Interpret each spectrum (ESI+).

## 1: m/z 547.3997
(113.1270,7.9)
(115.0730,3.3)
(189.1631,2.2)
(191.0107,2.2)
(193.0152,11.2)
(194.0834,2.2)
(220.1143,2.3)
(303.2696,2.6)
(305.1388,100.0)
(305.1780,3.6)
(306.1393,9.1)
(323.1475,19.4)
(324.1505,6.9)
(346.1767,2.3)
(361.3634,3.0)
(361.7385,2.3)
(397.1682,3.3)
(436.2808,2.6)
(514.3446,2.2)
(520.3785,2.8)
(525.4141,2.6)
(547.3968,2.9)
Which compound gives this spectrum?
Likely formula C33H54O6 ([M+H]+, ion C33H55O6+). RT = 432 s.
Assigned peaks: 547.3968: C33H55O6+ precursor; 323.1475: C17H23O6+; 305.1388: C17H21O5+
Possible structures for C33H54O6 [M+H]+ (probability): Tris(2-ethylhexyl)trimellitate, CCCCC(CC)COC(=O)c1ccc(C(=O)OCC(CC)CCCC)c(C(=O)OCC(CC)CCCC)c1 (30%); trioctyl benzene-1,2,4-tricarboxylate, CCCCCCCCOC(=O)c1ccc(C(=O)OCCCCCCCC)c(C(=O)OCCCCCCCC)c1 (14%); tris(6-methylheptyl) benzene-1,2,4-tricarboxylate, CC(C)CCCCCOC(=O)c1ccc(C(=O)OCCCCCC(C)C)c(C(=O)OCCCCCC(C)C)c1 (9%); trioctan-2-yl benzene-1,2,4-tricarboxylate, CCCCCCC(C)OC(=O)c1ccc(C(=O)OC(C)CCCCCC)c(C(=O)OC(C)CCCCCC)c1 (4%); none of these (43%)

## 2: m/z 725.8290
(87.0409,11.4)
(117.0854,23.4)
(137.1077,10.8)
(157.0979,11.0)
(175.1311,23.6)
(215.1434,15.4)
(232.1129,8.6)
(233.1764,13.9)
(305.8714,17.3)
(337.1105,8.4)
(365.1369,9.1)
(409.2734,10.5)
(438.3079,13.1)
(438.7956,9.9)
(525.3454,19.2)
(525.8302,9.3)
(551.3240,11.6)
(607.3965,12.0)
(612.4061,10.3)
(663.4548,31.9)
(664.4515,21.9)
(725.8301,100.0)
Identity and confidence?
Small ions: 137.1077 C8H13N2+. RT = 436 s

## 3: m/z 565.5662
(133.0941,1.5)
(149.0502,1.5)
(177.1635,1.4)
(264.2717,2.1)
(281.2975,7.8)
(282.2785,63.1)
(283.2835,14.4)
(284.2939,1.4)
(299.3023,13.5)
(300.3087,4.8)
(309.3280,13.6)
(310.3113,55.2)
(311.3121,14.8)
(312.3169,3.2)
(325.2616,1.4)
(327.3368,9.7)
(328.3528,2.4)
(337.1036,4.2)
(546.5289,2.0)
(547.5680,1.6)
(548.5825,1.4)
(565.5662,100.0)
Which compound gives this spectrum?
[M+H]+ of C36H72N2O2; probably N-[2-(hexadecanoylamino)ethyl]octadecanamide, CCCCCCCCCCCCCCCCCC(=O)NCCNC(=O)CCCCCCCCCCCCCCC or a near isomer. RT = 442 s.
Assigned peaks: 565.5662: C36H73N2O2+ precursor; 327.3368: C20H43N2O+; 310.3113: C20H40NO+; 309.3280: C20H41N2+; 299.3023: C18H39N2O+; 282.2785: C18H36NO+
Possible structures for C36H72N2O2 [M+H]+ (probability): N-[2-(hexadecanoylamino)ethyl]octadecanamide, CCCCCCCCCCCCCCCCCC(=O)NCCNC(=O)CCCCCCCCCCCCCCC (72%); none of these (28%)

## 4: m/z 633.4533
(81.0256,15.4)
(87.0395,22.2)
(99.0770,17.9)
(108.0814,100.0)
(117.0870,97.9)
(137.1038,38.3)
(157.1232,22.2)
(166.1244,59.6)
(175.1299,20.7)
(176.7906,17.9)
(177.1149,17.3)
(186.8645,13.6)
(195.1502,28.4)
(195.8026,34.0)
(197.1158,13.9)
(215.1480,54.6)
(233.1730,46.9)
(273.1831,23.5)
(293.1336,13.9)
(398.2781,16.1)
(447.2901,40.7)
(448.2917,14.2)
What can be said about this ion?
Small ions: 157.1232 C9H17O2+, 108.0814 C7H10N+. RT = 443 s

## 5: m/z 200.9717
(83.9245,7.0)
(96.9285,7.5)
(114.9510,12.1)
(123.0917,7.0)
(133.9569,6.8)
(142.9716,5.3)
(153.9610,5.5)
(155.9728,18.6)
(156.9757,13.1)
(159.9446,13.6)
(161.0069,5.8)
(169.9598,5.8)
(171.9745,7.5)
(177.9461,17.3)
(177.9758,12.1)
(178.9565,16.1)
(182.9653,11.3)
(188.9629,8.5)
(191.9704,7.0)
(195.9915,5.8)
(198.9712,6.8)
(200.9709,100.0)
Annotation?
Likely inorganic or metal-containing ion. This scan alone may not settle the call. RT = 447 s

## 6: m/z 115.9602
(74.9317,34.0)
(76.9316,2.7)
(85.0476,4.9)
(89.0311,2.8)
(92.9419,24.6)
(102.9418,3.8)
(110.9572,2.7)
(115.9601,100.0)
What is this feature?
Likely inorganic or metal-containing ion. RT = 448 s

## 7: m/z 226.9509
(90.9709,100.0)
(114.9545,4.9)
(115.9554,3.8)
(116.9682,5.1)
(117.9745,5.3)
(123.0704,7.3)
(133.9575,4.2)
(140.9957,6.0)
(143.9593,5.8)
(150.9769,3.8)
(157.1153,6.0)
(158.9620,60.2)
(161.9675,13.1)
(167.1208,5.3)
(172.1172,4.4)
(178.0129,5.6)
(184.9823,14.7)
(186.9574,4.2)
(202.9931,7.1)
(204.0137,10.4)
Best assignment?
Likely inorganic or metal-containing ion. RT = 450 s

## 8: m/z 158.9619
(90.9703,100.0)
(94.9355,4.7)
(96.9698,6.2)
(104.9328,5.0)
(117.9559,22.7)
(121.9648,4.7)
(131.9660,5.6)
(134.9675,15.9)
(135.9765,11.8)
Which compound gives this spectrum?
Likely inorganic or metal-containing ion. RT = 450 s

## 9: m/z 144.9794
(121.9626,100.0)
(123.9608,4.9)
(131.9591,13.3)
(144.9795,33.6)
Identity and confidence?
Likely inorganic or metal-containing ion. This scan alone may not settle the call. RT = 451 s

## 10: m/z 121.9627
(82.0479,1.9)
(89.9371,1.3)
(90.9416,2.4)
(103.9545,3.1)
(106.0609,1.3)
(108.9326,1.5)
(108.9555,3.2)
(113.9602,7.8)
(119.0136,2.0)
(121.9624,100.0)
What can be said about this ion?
Likely inorganic or metal-containing ion. This scan alone may not settle the call. RT = 451 s

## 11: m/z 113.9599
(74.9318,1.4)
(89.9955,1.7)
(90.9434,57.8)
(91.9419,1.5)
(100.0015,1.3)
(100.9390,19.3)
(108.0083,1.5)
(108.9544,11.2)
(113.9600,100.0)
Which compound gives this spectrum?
Likely inorganic or metal-containing ion. RT = 452 s

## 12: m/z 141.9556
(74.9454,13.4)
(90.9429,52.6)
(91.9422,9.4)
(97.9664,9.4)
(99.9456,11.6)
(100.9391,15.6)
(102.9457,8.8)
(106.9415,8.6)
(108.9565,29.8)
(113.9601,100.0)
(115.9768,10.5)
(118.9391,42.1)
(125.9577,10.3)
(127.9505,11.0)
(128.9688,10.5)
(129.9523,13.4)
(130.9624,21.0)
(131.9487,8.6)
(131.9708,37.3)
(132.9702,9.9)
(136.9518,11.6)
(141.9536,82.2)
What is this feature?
Likely inorganic or metal-containing ion. RT = 453 s

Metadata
Sample origin: Homo sapiens
Instrument: maXis
Study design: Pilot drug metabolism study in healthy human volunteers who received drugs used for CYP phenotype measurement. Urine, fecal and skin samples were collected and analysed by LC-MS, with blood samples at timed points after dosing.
Material: skin
Clinical group: healthy
Title: DrugMetabolism
Keywords: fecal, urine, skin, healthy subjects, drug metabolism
